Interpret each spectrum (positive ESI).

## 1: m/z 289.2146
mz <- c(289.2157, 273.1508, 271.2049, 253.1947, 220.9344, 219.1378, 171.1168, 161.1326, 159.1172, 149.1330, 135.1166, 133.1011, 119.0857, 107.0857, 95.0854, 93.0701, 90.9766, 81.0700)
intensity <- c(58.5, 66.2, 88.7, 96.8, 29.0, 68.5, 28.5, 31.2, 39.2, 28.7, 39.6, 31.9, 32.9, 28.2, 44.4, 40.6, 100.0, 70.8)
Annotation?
Ion C19H29O2+, likely [M+H]+ of C19H28O2; structure open. Estimated probability 0.71. Eluted at 167 s.
Possible structures for C19H28O2 [M+H]+ (probability): Dehydroepiandrosterone, CC12CCC3C(CC=C4CC(O)CCC43C)C1CCC2=O, p=0.30; Trestolone, CC1C=C2CC(=O)CCC2C2CCC3(C)C(O)CCC3C12, p=0.09; other, p=0.61
Annotated peaks: 81.0700 = C6H9+; 93.0701 = C7H9+ (C12H20O2 lost); 95.0854 = C7H11+ (C12H18O2 lost); 107.0857 = C8H11+ (C11H18O2 lost); 119.0857 = C9H11+ (C10H18O2 lost); 133.1011 = C10H13+ (C9H16O2 lost); 135.1166 = C10H15+ (C9H14O2 lost); 149.1330 = C11H17+ (C8H12O2 lost); 159.1172 = C12H15+ (C7H14O2 lost); 161.1326 = C12H17+ (C7H12O2 lost); 171.1168 = C13H15+ (C6H14O2 lost); 219.1378 = C14H19O2+ (C5H10 lost); 253.1947 = C19H25+ (2 H2O lost); 271.2049 = C19H27O+ (H2O lost); 289.2157 = precursor

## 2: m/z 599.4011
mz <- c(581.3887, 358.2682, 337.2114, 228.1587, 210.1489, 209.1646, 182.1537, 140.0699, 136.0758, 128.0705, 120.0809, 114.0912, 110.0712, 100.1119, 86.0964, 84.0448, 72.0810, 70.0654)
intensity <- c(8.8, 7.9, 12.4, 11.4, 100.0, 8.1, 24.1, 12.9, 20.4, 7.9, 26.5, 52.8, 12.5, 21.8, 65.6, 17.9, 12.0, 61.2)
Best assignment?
By mass alone: 120.0809 C8H10N+, 100.1119 C6H14N+, 86.0964 C5H12N+, 84.0448 C4H6NO+, 72.0810 C4H10N+, 70.0654 C4H8N+. Often a marker: 120.0809 (phenylalanine immonium), 86.0964 (leucine or isoleucine immonium), 84.0448 (glutamate or glutamine fragment); isomers are possible. Formula candidates: C30H55N4O8+ 0.12. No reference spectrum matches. Eluted at 167 s.

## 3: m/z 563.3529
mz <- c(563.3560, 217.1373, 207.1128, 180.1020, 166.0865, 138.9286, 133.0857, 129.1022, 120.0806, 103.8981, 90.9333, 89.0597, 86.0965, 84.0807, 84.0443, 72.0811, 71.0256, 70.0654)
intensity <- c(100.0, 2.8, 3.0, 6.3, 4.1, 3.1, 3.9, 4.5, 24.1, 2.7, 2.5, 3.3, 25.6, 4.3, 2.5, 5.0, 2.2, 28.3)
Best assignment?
By mass alone: 120.0806 C8H10N+, 89.0597 C4H9O2+, 86.0965 C5H12N+, 84.0807 C5H10N+, 84.0443 C4H6NO+, 72.0811 C4H10N+, 70.0654 C4H8N+. Often a marker: 120.0806 (phenylalanine immonium), 86.0965 (leucine or isoleucine immonium), 84.0807 (lysine or pipecolate immonium); isomers are possible. Formula candidates: C27H51N2O10+ 0.14. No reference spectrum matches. Eluted at 171 s.

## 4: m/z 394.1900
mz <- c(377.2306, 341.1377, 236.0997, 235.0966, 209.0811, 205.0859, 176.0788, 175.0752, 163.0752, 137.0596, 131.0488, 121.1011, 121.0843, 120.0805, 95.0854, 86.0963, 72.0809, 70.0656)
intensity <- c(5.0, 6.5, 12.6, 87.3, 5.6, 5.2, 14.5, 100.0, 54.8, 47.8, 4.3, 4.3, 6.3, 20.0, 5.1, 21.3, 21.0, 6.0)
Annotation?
By mass alone: 120.0805 C8H10N+, 95.0854 C7H11+, 86.0963 C5H12N+, 72.0809 C4H10N+, 70.0656 C4H8N+. Often a marker: 120.0805 (phenylalanine immonium), 86.0963 (leucine or isoleucine immonium); isomers are possible. No confident formula. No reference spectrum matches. Eluted at 173 s.

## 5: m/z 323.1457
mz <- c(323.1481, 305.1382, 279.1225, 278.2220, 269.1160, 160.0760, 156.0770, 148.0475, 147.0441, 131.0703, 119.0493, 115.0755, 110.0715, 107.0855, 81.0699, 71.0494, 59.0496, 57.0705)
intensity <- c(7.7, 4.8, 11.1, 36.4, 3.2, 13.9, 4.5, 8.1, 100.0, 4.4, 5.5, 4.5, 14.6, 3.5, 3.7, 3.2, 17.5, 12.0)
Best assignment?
Tentative composition C15H24NaO6+. The call may need more than this one scan. Estimated probability 0.65. Eluted at 175 s.
Annotated peaks: 57.0705 = C4H9+; 59.0496 = C3H7O+; 115.0755 = C6H11O2+; 119.0493 = C8H7O+; 131.0703 = C6H11O3+ (C9H13NaO3 lost); 147.0441 = C9H7O2+ (C6H17NaO4 lost); 323.1481 = precursor

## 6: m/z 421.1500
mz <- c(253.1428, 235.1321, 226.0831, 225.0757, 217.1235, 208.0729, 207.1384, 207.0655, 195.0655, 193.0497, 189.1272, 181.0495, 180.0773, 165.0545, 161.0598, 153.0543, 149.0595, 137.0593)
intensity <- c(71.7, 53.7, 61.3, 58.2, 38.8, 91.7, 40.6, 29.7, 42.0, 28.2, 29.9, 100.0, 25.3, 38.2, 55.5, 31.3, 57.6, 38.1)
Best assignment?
Formula candidates: C22H21N4O5+ 0.26. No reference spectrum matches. Eluted at 175 s.

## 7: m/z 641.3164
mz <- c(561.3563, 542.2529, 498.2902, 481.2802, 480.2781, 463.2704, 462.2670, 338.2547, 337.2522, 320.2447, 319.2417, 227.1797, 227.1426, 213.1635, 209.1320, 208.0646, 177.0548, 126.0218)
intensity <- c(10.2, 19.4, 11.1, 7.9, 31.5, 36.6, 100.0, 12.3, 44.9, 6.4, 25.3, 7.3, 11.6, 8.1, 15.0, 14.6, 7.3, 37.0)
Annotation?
No confident formula. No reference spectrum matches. Eluted at 178 s.

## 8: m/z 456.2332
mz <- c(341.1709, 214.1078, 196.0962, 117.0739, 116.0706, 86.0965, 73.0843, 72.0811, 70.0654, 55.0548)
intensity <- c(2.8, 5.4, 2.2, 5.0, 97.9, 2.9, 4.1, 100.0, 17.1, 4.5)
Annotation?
By mass alone: 116.0706 C5H10NO2+, 72.0811 C4H10N+, 70.0654 C4H8N+. Often a marker: 70.0654 (proline immonium); isomers are possible. Formula candidates: C21H34N3O8+ 0.22. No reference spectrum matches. Eluted at 179 s.

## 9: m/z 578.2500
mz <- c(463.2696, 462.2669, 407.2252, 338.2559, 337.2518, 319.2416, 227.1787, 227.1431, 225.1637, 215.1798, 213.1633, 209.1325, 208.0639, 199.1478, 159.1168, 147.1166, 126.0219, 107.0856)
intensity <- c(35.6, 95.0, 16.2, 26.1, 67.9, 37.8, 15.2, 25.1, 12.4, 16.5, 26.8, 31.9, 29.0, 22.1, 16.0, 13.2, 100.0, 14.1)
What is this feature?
[M+H-H2O]+ of C26H45NO10S2; a weak lead is 3-Sulfocholyltaurine, CC(CCC(=O)NCCS(=O)(=O)O)C1CCC2C3C(O)CC4CC(OS(=O)(=O)O)CCC4(C)C3CC(O)C12C or something close to it. Likely class: Steroids and steroid derivatives. Estimated probability 0.52. Eluted at 179 s.
Possible structures (probability): 3-Sulfocholyltaurine, CC(CCC(=O)NCCS(=O)(=O)O)C1CCC2C3C(O)CC4CC(OS(=O)(=O)O)CCC4(C)C3CC(O)C12C as [M+H-H2O]+, p=0.20; CC(CCC(=O)NCCS(=O)(=O)O)C1CCC2C3C(OS(=O)(=O)O)CC4CC(O)CCC4(C)C3CC(O)C12C as [M+H-H2O]+, p=0.07; CC(CCC(=O)NCCS(=O)(=O)O)C1CCC2C3C(O)C=C4CC(OS(=O)(=O)O)CCC4(C)C3CCC12C as [M+H]+, p=0.06; other, p=0.67
Annotated peaks: 107.0856 = C8H11+; 126.0219 = C2H8NO3S+; 147.1166 = C11H15+; 159.1168 = C12H15+; 199.1478 = C15H19+; 208.0639 = C7H14NO4S+; 209.1325 = C16H17+; 213.1633 = C16H21+; 215.1798 = C16H23+; 225.1637 = C17H21+; 227.1431 = C16H19O+; 227.1787 = C17H23+; 319.2416 = C24H31+; 337.2518 = C24H33O+; 462.2669 = C22H40NO9+ (C4H4S2 lost)

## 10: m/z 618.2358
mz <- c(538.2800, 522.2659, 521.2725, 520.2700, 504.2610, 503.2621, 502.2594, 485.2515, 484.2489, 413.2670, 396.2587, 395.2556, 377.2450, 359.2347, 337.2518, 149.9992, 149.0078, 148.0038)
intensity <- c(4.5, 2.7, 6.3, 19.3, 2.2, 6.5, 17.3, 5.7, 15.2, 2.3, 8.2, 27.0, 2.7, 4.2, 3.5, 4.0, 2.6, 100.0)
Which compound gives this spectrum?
[M+Na]+ of C26H45NO10S2; a weak lead is 3-Sulfocholyltaurine, CC(CCC(=O)NCCS(=O)(=O)O)C1CCC2C3C(O)CC4CC(OS(=O)(=O)O)CCC4(C)C3CC(O)C12C or something close to it. Likely class: Steroids and steroid derivatives. Estimated probability 0.52. Eluted at 179 s.
Possible structures for C26H45NO10S2 [M+Na]+ (probability): 3-Sulfocholyltaurine, CC(CCC(=O)NCCS(=O)(=O)O)C1CCC2C3C(O)CC4CC(OS(=O)(=O)O)CCC4(C)C3CC(O)C12C, p=0.14; CC(CCC(=O)NCCS(=O)(=O)O)C1CCC2C3C(OS(=O)(=O)O)CC4CC(O)CCC4(C)C3CC(O)C12C, p=0.09; CC(CCC(=O)NCCS(=O)(=O)O)C1CCC2C3C(OS(=O)(=O)O)C(O)C4CC(O)CCC4(C)C3CCC12C, p=0.07; other, p=0.70
Annotated peaks: 520.2700 = C26H43NNaO6S+ (H2O4S lost); 538.2800 = C26H45NNaO7S+ (SO3 lost)

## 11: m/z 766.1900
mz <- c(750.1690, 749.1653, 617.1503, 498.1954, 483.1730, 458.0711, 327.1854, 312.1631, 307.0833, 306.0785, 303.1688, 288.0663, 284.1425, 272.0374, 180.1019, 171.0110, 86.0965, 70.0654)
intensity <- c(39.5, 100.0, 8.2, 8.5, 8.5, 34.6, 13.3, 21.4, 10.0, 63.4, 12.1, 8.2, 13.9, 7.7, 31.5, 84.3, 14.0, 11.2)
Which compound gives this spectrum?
Likely Acid Blue 9, CCN(Cc1cccc(S(=O)(=O)O)c1)c1ccc(C(=C2C=CC(=[N+](CC)Cc3cccc(S(=O)(=O)[O-])c3)C=C2)c2ccccc2S(=O)(=O)O)cc1 (C37H36N2O9S3, [M+NH4]+). Likely class: Benzene and substituted derivatives. Estimated probability 0.72. Eluted at 179 s.
Possible structures for C37H36N2O9S3 [M+NH4]+ (probability): Acid Blue 9, CCN(Cc1cccc(S(=O)(=O)O)c1)c1ccc(C(=C2C=CC(=[N+](CC)Cc3cccc(S(=O)(=O)[O-])c3)C=C2)c2ccccc2S(=O)(=O)O)cc1, p=0.72; CCN(Cc1ccccc1S(=O)(=O)O)c1ccc(C(=C2C=CC(=[N+](CC)Cc3ccccc3S(=O)(=O)O)C=C2)c2ccccc2S(=O)(=O)[O-])cc1, p=0.03; C.I. Acid Green 5, CCN(Cc1cccc(S(=O)(=O)O)c1)c1ccc(C(=C2C=CC(=[N+](CC)Cc3cccc(S(=O)(=O)[O-])c3)C=C2)c2ccc(S(=O)(=O)O)cc2)cc1, p=0.03; other, p=0.22
Annotated peaks: 70.0654 = C4H8N+; 86.0965 = C5H12N+; 171.0110 = C7H7O3S+; 180.1019 = C10H14NO2+; 617.1503 = C34H33O5S3+ (C3H7N3O4 lost); 749.1653 = C37H37N2O9S3+ (NH3 lost)

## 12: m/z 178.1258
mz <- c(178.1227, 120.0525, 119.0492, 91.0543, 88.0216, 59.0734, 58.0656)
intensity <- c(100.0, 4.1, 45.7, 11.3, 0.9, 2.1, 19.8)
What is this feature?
By mass alone: 58.0656 C3H8N+. No confident formula. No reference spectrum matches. Eluted at 193 s.

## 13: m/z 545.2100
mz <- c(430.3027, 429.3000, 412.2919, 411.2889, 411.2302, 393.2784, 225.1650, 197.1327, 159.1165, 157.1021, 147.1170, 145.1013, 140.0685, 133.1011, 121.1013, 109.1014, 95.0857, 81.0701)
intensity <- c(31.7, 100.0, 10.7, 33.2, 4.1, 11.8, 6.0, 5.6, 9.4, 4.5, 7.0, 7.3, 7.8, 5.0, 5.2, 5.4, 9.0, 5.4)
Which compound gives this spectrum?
By mass alone: 159.1165 C12H15+, 147.1170 C11H15+, 145.1013 C11H13+, 121.1013 C9H13+, 109.1014 C8H13+, 95.0857 C7H11+, 81.0701 C6H9+. No confident formula. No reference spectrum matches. Eluted at 224 s.

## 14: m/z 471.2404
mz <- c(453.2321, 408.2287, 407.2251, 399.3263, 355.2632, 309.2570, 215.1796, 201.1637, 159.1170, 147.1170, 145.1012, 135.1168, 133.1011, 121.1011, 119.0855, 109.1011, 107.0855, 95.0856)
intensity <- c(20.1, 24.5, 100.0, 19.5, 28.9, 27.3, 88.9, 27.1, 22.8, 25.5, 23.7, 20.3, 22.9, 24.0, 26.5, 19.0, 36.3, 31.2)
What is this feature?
Precursor loses H2O to 453.2321, CH2O2 + H2O to 407.2251. By mass alone: 159.1170 C12H15+, 147.1170 C11H15+, 145.1012 C11H13+, 135.1168 C10H15+, 133.1011 C10H13+, 121.1011 C9H13+, 119.0855 C9H11+, 109.1011 C8H13+, 107.0855 C8H11+, 95.0856 C7H11+. No confident formula. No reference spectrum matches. Eluted at 230 s.

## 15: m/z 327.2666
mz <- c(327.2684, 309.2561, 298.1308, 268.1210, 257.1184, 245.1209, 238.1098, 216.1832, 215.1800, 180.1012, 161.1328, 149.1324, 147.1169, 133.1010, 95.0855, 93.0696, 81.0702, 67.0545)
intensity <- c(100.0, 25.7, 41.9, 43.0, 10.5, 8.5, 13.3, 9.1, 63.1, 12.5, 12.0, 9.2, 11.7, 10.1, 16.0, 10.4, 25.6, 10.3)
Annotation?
The ion is C23H35O+. A better scan would help confirm this. Estimated probability 0.92. Eluted at 269 s.
Annotated peaks: 67.0545 = C5H7+; 81.0702 = C6H9+; 93.0696 = C7H9+; 95.0855 = C7H11+; 133.1010 = C10H13+ (C13H22O lost); 147.1169 = C11H15+ (C12H20O lost); 149.1324 = C11H17+ (C12H18O lost); 161.1328 = C12H17+ (C11H18O lost); 215.1800 = C16H23+ (C7H12O lost); 309.2561 = C23H33+ (H2O lost); 327.2684 = precursor

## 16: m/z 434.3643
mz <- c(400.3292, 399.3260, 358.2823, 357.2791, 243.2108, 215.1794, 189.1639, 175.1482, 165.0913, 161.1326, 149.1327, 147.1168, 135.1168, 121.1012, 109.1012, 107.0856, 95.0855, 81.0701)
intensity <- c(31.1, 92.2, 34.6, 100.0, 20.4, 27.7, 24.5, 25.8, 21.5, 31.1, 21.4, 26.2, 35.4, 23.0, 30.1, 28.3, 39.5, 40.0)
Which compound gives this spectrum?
The ion is C27H48NO3+. Likely class: Steroids and steroid derivatives. A better scan would help confirm this. Estimated probability 0.94. Eluted at 297 s.
Possible structures for C27H44O3 [M+NH4]+ (probability): 3-hydroxy-5-cholestenoic acid, CC(CCCC(C)C1CCC2C3CC=C4CC(O)CCC4(C)C3CCC12C)C(=O)O, p=0.30; other, p=0.70
Annotated peaks: 81.0701 = C6H9+; 95.0855 = C7H11+; 107.0856 = C8H11+; 109.1012 = C8H13+; 121.1012 = C9H13+; 135.1168 = C10H15+; 147.1168 = C11H15+; 149.1327 = C11H17+; 161.1326 = C12H17+; 165.0913 = C10H13O2+; 175.1482 = C13H19+; 189.1639 = C14H21+; 215.1794 = C16H23+; 243.2108 = C18H27+ (C9H21NO3 lost); 357.2791 = C24H37O2+ (C3H11NO lost); 399.3260 = C27H43O2+ (H2O + NH3 lost)

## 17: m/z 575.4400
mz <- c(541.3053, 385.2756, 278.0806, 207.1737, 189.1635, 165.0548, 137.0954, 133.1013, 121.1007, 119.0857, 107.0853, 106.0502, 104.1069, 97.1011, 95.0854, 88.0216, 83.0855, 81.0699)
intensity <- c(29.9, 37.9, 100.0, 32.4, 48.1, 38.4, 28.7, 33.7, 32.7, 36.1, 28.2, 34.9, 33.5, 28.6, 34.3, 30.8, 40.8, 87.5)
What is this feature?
By mass alone: 133.1013 C10H13+, 121.1007 C9H13+, 119.0857 C9H11+, 107.0853 C8H11+, 106.0502 C3H8NO3+, 104.1069 C5H14NO+, 97.1011 C7H13+, 95.0854 C7H11+, 83.0855 C6H11+, 81.0699 C6H9+. Often a marker: 104.1069 (choline); isomers are possible. No confident formula. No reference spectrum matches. Eluted at 311 s.

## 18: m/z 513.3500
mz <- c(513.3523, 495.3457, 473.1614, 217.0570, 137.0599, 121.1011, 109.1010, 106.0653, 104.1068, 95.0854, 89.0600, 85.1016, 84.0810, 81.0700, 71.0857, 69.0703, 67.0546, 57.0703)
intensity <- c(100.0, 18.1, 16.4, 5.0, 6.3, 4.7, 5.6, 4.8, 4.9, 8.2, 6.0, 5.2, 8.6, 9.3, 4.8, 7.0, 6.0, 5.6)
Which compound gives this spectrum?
By mass alone: 121.1011 C9H13+, 109.1010 C8H13+, 106.0653 C7H8N+, 104.1068 C5H14NO+, 95.0854 C7H11+, 89.0600 C4H9O2+, 85.1016 C6H13+, 84.0810 C5H10N+, 81.0700 C6H9+, 71.0857 C5H11+, 69.0703 C5H9+, 67.0546 C5H7+, 57.0703 C4H9+. Often a marker: 104.1068 (choline), 89.0600 (polyethylene glycol unit), 84.0810 (lysine or pipecolate immonium); isomers are possible. No confident formula. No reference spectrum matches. Eluted at 318 s.

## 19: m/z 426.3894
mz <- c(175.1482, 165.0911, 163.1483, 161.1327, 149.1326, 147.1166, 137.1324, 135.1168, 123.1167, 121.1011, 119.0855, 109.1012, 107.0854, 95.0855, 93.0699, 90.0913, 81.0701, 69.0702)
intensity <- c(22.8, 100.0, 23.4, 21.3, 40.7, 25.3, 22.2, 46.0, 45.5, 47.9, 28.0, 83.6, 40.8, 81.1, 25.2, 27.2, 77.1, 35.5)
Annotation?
By mass alone: 163.1483 C12H19+, 161.1327 C12H17+, 149.1326 C11H17+, 147.1166 C11H15+, 137.1324 C10H17+, 135.1168 C10H15+, 123.1167 C9H15+, 121.1011 C9H13+, 119.0855 C9H11+, 109.1012 C8H13+, 107.0854 C8H11+, 95.0855 C7H11+, 93.0699 C7H9+, 90.0913 C4H12NO+, 81.0701 C6H9+, 69.0702 C5H9+. No confident formula. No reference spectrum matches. Eluted at 338 s.

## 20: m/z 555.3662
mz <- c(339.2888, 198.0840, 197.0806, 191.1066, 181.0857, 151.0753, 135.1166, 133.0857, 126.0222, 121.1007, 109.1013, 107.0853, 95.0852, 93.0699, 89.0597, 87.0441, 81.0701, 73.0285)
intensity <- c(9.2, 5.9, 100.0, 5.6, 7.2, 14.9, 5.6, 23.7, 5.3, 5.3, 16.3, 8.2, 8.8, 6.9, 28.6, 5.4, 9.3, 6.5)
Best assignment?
By mass alone: 135.1166 C10H15+, 121.1007 C9H13+, 109.1013 C8H13+, 107.0853 C8H11+, 95.0852 C7H11+, 93.0699 C7H9+, 89.0597 C4H9O2+, 87.0441 C4H7O2+, 81.0701 C6H9+, 73.0285 C3H5O2+. Often a marker: 89.0597 (polyethylene glycol unit); isomers are possible. No confident formula. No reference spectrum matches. Eluted at 347 s.

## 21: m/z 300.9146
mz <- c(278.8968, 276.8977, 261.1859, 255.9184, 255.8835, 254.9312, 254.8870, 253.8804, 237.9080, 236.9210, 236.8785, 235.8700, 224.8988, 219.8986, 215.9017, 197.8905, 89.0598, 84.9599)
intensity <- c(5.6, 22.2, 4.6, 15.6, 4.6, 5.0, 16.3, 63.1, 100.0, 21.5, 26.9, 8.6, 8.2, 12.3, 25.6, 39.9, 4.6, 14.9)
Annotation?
Likely inorganic or metal-containing ion. Estimated probability 0.80. Eluted at 472 s.

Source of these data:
Species: Mus musculus
Instrument: Q Exactive
Preparation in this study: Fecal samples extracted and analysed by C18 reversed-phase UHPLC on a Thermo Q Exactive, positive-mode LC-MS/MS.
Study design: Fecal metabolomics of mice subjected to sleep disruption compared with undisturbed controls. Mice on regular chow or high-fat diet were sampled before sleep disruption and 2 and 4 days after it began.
Strain: C57BL/6N
Medium: high-fat diet
Material: feces
Time: before sleep disruption
Latitude and longitude as deposited: 42.06 N, 87.67 W
Treatment: control (no sleep disruption)
Method: C18 RP UHPLC, Q Exactive, positive mode
Project: ONR MouseStudy
Repository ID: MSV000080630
